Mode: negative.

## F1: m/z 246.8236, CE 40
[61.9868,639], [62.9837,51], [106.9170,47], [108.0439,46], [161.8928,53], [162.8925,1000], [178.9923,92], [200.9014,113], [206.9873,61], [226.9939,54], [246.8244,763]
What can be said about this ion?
Likely inorganic or metal-containing ion. The spectrum may be mixed. It comes off at 16.3 min.

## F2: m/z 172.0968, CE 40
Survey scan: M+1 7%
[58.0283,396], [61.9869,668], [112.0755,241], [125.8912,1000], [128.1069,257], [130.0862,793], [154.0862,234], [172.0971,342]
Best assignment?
Tentative composition C8H14NO3-. It comes off at 16.3 min.

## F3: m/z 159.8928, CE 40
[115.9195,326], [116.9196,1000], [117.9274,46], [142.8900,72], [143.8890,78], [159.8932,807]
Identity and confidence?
Likely inorganic or metal-containing ion. It comes off at 16.2 min.

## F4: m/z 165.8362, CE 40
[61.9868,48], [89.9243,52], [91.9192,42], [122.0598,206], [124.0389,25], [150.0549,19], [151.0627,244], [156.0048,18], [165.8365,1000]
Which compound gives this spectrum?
Likely inorganic or metal-containing ion. This scan alone may not settle the call. It comes off at 16.3 min.

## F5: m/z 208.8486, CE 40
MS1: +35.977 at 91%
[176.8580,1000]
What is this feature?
Likely inorganic or metal-containing ion. It comes off at 16.3 min.

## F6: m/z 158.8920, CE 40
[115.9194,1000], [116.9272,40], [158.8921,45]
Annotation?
Likely inorganic or metal-containing ion. The spectrum may be mixed. It comes off at 16.2 min.

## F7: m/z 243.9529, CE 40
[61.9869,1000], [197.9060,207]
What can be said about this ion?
Likely inorganic or metal-containing ion. The spectrum may be mixed. It comes off at 16.4 min.

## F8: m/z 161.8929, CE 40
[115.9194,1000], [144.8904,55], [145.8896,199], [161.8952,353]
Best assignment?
Likely inorganic or metal-containing ion. The spectrum may be mixed. It comes off at 16.1 min.

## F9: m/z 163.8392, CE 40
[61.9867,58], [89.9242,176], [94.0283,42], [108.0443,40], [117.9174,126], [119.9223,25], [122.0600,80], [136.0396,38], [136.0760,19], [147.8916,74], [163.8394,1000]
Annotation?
Likely inorganic or metal-containing ion. This scan alone may not settle the call. It comes off at 16.3 min.

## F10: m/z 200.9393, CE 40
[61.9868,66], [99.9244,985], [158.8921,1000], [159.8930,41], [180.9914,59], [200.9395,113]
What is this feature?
Likely inorganic or metal-containing ion. The spectrum may be mixed. It comes off at 16.2 min.

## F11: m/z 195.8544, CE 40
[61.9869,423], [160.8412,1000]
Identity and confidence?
Likely inorganic or metal-containing ion. The spectrum may be mixed. It comes off at 16.3 min.

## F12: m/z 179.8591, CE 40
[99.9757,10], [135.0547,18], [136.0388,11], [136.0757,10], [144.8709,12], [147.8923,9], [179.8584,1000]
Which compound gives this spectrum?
Likely inorganic or metal-containing ion. This scan alone may not settle the call. It comes off at 16.2 min.

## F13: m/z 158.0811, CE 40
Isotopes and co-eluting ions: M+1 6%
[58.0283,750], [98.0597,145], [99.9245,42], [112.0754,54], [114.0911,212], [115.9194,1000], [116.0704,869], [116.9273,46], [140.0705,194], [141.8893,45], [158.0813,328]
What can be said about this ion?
Neutral losses: H2O to 140.0705, C2H2O to 116.0704, CO2 to 114.0911, C2H4O2 to 98.0597. Formula: undetermined. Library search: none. It comes off at 16.2 min.

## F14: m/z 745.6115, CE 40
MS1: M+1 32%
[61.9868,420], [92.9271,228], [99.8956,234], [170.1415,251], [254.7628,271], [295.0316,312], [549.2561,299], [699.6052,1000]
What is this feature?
Neutral losses: CH2O2 to 699.6052. Formula: undetermined. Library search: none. It comes off at 16.4 min.

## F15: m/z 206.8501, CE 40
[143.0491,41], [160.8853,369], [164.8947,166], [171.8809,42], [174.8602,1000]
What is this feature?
Likely inorganic or metal-containing ion. The spectrum may be mixed. It comes off at 16.3 min.

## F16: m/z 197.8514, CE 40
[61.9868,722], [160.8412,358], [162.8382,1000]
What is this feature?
Likely inorganic or metal-containing ion. This scan alone may not settle the call. The spectrum may be mixed. It comes off at 16.3 min.

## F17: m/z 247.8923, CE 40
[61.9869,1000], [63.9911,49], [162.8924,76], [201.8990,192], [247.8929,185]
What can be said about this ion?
Likely inorganic or metal-containing ion. It comes off at 16.4 min.

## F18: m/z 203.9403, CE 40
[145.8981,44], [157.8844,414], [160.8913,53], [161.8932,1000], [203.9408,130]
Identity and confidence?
Likely inorganic or metal-containing ion. It comes off at 16.2 min.

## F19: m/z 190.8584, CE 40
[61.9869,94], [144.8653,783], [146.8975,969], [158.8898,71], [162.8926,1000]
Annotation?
Likely inorganic or metal-containing ion. The spectrum may be mixed. It comes off at 16.3 min.

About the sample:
Organism: Mus musculus
Acquired on: Thermo Q Exactive Plus Orbitrap
Material: heart
Treatment: transverse aortic constriction
Method: negative ion mode, reversed phase C18
Genotype: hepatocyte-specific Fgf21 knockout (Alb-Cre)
Time: 8 weeks post-surgery
Study: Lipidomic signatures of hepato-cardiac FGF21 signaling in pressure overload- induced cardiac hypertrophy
